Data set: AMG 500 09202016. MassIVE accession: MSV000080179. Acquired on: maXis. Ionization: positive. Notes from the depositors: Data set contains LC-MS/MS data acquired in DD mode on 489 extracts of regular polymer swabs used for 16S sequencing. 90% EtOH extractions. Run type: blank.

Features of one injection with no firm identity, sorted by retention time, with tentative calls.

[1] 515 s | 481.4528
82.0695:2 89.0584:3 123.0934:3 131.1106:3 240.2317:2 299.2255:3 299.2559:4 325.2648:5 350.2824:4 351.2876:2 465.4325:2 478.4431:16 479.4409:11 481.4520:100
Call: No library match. No formula scored well.

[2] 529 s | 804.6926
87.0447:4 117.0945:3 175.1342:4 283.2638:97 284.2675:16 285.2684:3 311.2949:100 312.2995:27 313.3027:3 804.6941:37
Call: [M+NH4]+ of C46H90O9; probably CCCCCCCCCCCCCCCCCC(=O)OCCOCCOCCOCCOCCOCCOC(=O)CCCCCCCCCCCCCCC or a near isomer. Estimated probability 0.73.
Possible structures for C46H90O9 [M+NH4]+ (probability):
  CCCCCCCCCCCCCCCCCC(=O)OCCOCCOCCOCCOCCOCCOC(=O)CCCCCCCCCCCCCCC: 73%
  none of these: 27%
Peak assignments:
  m/z 804.6941 C46H94NO9+ precursor
  m/z 311.2949 C20H39O2+
  m/z 283.2638 C18H35O2+
  m/z 87.0447 C4H7O2+

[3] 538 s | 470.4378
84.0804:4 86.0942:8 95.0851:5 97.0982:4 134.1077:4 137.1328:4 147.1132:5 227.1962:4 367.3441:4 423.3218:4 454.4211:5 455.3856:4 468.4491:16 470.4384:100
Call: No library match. No formula scored well.
